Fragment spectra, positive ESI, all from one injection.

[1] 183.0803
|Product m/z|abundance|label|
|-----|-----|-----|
|53.039|3||
|56.942|2||
|57.034|2||
|67.054|2||
|72.937|5||
|81.070|6||
|90.948|3||
|95.049|5|C6H7O+|
|95.086|7||
|105.034|100|C7H5O+ benzoyl|
|113.964|17||
|123.080|3||
|131.974|9||
|137.132|3||
|141.959|3||
|154.990|2||
|159.969|5||
|183.080|24|precursor|
Annotation?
[M+H]+ of C13H10O, probably Benzophenone, O=C(c1ccccc1)c1ccccc1. Class: Benzene and substituted derivatives. Confidence 0.73. It comes off at 3.7 min.
Structure candidates for C13H10O [M+H]+, most likely first: Benzophenone, O=C(c1ccccc1)c1ccccc1 0.73; C=C1C=CC=C1C(=O)c1ccccc1 (in silico) 0.04; other 0.23

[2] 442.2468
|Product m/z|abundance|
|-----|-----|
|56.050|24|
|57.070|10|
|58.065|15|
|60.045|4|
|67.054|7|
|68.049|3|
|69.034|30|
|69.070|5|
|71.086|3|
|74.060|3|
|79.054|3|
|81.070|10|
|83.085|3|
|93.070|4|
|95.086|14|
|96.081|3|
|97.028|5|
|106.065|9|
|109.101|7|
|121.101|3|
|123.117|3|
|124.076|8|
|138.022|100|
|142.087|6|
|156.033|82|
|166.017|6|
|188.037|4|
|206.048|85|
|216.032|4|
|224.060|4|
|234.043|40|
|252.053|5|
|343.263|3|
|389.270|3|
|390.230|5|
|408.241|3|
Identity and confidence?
Small ions: 142.087 C7H12NO2+, 124.076 C7H10NO+, 109.101 C8H13+, 106.065 C7H8N+, 97.028 C5H5O2+, 95.086 C7H11+, 81.070 C6H9+, 69.034 C4H5O+, 67.054 C5H7+, 58.065 C3H8N+, 57.070 C4H9+, 56.050 C3H6N+. Candidate ion formulas, none certain: C19H40NO8S+ 0.23. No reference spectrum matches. It comes off at 3.8 min.

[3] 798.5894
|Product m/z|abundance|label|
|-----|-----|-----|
|81.070|4|C6H9+|
|93.070|3||
|95.086|5|C7H11+|
|105.070|3||
|107.086|5|C8H11+|
|109.101|4||
|119.086|4||
|121.101|4||
|133.101|4|C10H13+|
|135.117|2||
|145.101|26|C11H13+|
|147.117|5|C11H15+|
|149.133|10|C11H17+|
|157.101|2||
|159.117|5|C12H15+|
|161.133|4|C12H17+|
|171.117|2||
|173.133|2||
|185.132|2||
|187.148|2||
|199.148|7|C15H19+|
|201.164|6|C15H21+|
|213.164|6|C16H21+|
|215.180|7|C16H23+|
|227.144|2||
|227.179|4||
|245.154|3||
|259.168|2||
|309.258|65|C23H33+|
|319.242|5|C24H31+|
|327.269|3||
|337.253|18|C24H33O+|
|355.263|72|C24H35O2+|
|373.274|100|C24H37O3+|
|391.284|69|C24H39O4+|
Which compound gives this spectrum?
[2M+NH4]+ of C24H38O4; probably 12-Ketolithocholic acid, CC(CCC(=O)O)C1CCC2C3CCC4CC(O)CCC4(C)C3CC(=O)C12C or a near isomer. Class: Steroids and steroid derivatives. Another ion of the same compound would help confirm this. Confidence 0.78. It comes off at 3.8 min.

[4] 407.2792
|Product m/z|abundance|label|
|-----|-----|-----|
|55.055|15|C4H7+|
|67.958|13||
|81.070|26|C6H9+|
|83.085|12|C6H11+|
|91.054|11|C7H7+|
|93.070|23|C7H9+|
|95.086|30|C7H11+|
|99.044|12|C5H7O2+|
|101.060|25|C5H9O2+|
|105.070|25|C8H9+|
|107.086|23|C8H11+|
|119.085|15|C9H11+|
|121.101|19||
|131.086|17|C10H11+|
|133.101|20|C10H13+|
|135.117|13|C10H15+|
|145.101|29|C11H13+|
|147.117|28|C11H15+|
|156.033|18||
|157.102|13|C12H13+|
|159.117|18|C12H15+|
|171.118|13|C13H15+|
|185.133|17|C14H17+|
|213.164|14|C16H21+|
|227.180|30|C17H23+|
|241.194|13||
|249.185|19|C16H25O2+|
|289.215|13|C19H29O2+|
|326.256|27||
|335.237|11|C24H31O+|
|353.247|29|C24H33O2+|
|354.250|11||
|371.258|70|C24H35O3+|
|372.262|36||
|389.270|38|C24H37O4+|
|407.280|100|precursor|
What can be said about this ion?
Ion C24H39O5+, likely [M+H]+ of C24H38O5; structure open. Confidence 0.86. It comes off at 3.9 min.
Structure candidates for C24H38O5 [M+H]+, most likely first: 3-Dehydrocholic acid, CC(CCC(=O)O)C1CCC2C3C(O)CC4CC(=O)CCC4(C)C3CC(O)C12C 0.30; CC(CCC(=O)O)C1CCC2C3COC(=O)C4CC(O)CCC4(C)C3CCC12C 0.05; 3alpha,9alpha-Dihydroxy-11-oxo-5beta-cholan-24-oic Acid, CC(CCC(=O)O)C1CCC2C3CCC4CC(O)CCC4(C)C3(O)C(=O)CC12C 0.04; CC(CCC(=O)O)C1CCC2C3C(=O)C(O)C4CC(O)CCC4(C)C3CCC12C 0.04; 3alpha,12beta-Dihydroxy-11-oxo-5beta-cholan-24-oic Acid, CC(CCC(=O)O)C1CCC2C3CCC4CC(O)CCC4(C)C3C(=O)C(O)C12C 0.03; other 0.54

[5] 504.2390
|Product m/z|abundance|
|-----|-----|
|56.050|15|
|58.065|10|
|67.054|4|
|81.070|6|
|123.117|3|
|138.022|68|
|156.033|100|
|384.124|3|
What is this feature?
Small ions: 81.070 C6H9+, 58.065 C3H8N+, 56.050 C3H6N+. Candidate ion formulas, none certain: C25H39NNaO6S+ 0.09. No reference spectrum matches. It comes off at 3.9 min.

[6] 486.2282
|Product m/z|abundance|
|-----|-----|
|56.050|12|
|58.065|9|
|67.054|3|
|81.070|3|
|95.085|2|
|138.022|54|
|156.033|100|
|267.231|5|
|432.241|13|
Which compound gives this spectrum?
Small ions: 58.065 C3H8N+, 56.050 C3H6N+. No formula scored well. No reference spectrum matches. It comes off at 4.0 min.

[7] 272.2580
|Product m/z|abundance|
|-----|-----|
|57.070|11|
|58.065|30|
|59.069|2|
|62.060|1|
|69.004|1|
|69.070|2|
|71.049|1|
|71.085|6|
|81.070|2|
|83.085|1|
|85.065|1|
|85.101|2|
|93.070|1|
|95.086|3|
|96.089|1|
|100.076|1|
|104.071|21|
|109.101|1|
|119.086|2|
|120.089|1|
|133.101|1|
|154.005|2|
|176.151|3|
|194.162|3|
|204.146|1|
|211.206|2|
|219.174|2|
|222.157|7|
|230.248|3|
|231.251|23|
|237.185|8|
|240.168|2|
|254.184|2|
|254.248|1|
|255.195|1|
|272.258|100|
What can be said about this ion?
Losses from the precursor: C2H2O to 230.248. Small ions: 104.071 C4H10NO2+, 85.101 C6H13+, 71.085 C5H11+, 69.070 C5H9+, 58.065 C3H8N+, 57.070 C4H9+. No formula scored well. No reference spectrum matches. It comes off at 4.0 min.

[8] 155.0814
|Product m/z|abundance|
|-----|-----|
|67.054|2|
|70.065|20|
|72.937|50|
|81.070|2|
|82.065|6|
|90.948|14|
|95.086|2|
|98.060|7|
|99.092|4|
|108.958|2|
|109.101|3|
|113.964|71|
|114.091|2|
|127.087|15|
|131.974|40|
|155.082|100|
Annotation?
Composition C7H11N2O2+; not identified further. Some main peaks are unassigned, so the spectrum may be mixed. It comes off at 4.0 min.

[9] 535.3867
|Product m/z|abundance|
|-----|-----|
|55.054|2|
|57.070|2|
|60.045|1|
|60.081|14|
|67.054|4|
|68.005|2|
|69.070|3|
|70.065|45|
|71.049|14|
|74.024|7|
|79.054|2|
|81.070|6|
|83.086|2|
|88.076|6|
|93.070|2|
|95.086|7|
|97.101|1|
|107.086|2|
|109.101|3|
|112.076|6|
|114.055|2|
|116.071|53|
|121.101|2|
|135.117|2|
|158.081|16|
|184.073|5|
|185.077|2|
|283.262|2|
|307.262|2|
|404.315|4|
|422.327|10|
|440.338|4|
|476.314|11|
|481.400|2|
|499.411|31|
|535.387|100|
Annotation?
Losses from the precursor: HCl to 499.411, C3H9N to 476.314. Small ions: 158.081 C7H12NO3+, 116.071 C5H10NO2+, 112.076 C6H10NO+, 109.101 C8H13+, 95.086 C7H11+, 88.076 C4H10NO+, 81.070 C6H9+, 74.024 C2H4NO2+, 71.049 C4H7O+, 70.065 C4H8N+, 69.070 C5H9+, 67.054 C5H7+, 60.081 C3H10N+. Possible markers: 70.065 (proline immonium). No formula scored well. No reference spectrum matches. It comes off at 4.2 min.

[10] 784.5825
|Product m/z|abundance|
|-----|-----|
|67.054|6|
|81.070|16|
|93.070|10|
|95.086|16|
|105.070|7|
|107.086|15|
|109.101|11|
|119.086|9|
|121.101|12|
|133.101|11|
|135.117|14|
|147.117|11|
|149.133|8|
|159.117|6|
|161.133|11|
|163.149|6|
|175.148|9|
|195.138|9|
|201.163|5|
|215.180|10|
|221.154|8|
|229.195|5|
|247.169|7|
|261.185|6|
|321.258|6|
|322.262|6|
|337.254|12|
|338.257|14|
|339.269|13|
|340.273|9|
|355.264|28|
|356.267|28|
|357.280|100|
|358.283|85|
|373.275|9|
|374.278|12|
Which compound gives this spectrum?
Small ions: 163.149 C12H19+, 161.133 C12H17+, 159.117 C12H15+, 149.133 C11H17+, 147.117 C11H15+, 135.117 C10H15+, 133.101 C10H13+, 119.086 C9H11+, 109.101 C8H13+, 107.086 C8H11+, 105.070 C8H9+, 95.086 C7H11+, 93.070 C7H9+, 81.070 C6H9+, 67.054 C5H7+. No formula scored well. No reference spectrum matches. It comes off at 4.3 min.

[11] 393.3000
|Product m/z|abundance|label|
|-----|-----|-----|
|55.055|11|C4H7+|
|56.904|11||
|57.070|16|C4H9+|
|79.054|15|C6H7+|
|81.070|41|C6H9+|
|83.086|15|C6H11+|
|93.070|22|C7H9+|
|95.086|38|C7H11+|
|107.086|36|C8H11+|
|109.101|26|C8H13+|
|119.086|19|C9H11+|
|121.101|15||
|131.086|11|C10H11+|
|133.101|24|C10H13+|
|135.117|22|C10H15+|
|145.102|28|C11H13+|
|147.117|24|C11H15+|
|149.024|21|C8H5O3+|
|149.133|28|C11H17+|
|150.027|23||
|151.028|16||
|156.033|16||
|161.132|19|C12H17+|
|163.149|15|C12H19+|
|196.848|11||
|215.180|19|C16H23+|
|221.153|16|C14H21O2+|
|239.180|11||
|271.256|10||
|301.216|10||
|306.001|10||
|321.259|18|C24H33+|
|331.261|13||
|333.204|11||
|357.279|100|C24H37O2+|
|358.281|12||
What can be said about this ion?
Tentatively Hyodeoxycholic acid, CC(CCC(=O)O)C1CCC2C3CC(O)C4CC(O)CCC4(C)C3CCC12C or a related isomer (C24H40O4, [M+H]+). Class: Steroids and steroid derivatives. Confidence 0.64. It comes off at 4.3 min.

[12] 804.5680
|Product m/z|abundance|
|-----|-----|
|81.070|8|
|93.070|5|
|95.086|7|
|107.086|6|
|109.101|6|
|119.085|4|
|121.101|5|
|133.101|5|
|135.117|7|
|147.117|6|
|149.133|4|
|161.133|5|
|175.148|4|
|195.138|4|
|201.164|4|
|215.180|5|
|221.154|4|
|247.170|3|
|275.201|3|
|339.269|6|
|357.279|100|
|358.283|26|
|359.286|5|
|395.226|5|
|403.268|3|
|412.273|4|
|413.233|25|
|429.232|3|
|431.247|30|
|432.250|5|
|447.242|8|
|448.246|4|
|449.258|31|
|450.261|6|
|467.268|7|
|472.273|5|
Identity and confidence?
Small ions: 161.133 C12H17+, 147.117 C11H15+, 135.117 C10H15+, 109.101 C8H13+, 107.086 C8H11+, 95.086 C7H11+, 81.070 C6H9+. No formula scored well. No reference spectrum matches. It comes off at 4.3 min.

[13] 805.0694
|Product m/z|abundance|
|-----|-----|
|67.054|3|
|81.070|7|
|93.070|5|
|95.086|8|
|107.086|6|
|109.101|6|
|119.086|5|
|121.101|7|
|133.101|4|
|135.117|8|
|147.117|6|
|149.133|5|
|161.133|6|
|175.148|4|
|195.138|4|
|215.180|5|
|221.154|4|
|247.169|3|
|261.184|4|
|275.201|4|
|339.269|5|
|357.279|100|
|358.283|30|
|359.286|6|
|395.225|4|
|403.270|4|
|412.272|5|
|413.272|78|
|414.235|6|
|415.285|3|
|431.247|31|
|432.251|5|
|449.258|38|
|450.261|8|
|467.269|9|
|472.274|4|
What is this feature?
Small ions: 161.133 C12H17+, 149.133 C11H17+, 147.117 C11H15+, 135.117 C10H15+, 109.101 C8H13+, 107.086 C8H11+, 95.086 C7H11+, 93.070 C7H9+, 81.070 C6H9+. No formula scored well. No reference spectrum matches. It comes off at 4.3 min.

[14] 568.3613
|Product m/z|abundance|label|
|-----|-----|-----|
|60.081|4|C3H10N+|
|86.097|19|C5H12N+|
|104.107|15|C5H14NO+|
|125.000|10|C2H6O4P+|
|184.074|100|C5H15NO4P+|
Annotation?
A weak lead: PC 19:0;O, C27H54NO9P, [M+H]+. Confidence 0.50. It comes off at 4.4 min.

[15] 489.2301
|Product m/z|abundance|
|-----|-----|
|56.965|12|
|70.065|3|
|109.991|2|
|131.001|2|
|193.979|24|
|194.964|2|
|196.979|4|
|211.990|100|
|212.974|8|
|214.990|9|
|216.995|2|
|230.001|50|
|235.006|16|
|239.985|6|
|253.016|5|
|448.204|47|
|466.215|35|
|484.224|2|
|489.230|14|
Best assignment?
Candidate ion formulas, none certain: C30H34ClN2O2+ 0.13. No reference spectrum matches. It comes off at 4.6 min.

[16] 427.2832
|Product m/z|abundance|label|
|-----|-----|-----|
|55.054|2||
|56.050|7|C3H6N+|
|58.065|7|C3H8N+|
|69.070|2||
|138.022|46|C3H8NO3S+|
|156.033|100|C3H10NO4S+|
|392.247|11|C19H38NO5S+|
|410.258|8|C19H40NO6S+|
Which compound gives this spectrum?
Ion C19H43N2O6S+, likely [M+NH4]+ of C19H39NO6S; structure open. Another ion of the same compound would help confirm this. Confidence 0.82. It comes off at 4.6 min.

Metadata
Source given for the study: community of bacterial strains
MS platform: Q Exactive Plus
Setting: sponge outer cup
Material: bacterial culture ethyl acetate extract
Method: Q Exactive Plus, C18, positive mode
Medium: marine broth
Extract: ethyl acetate
Data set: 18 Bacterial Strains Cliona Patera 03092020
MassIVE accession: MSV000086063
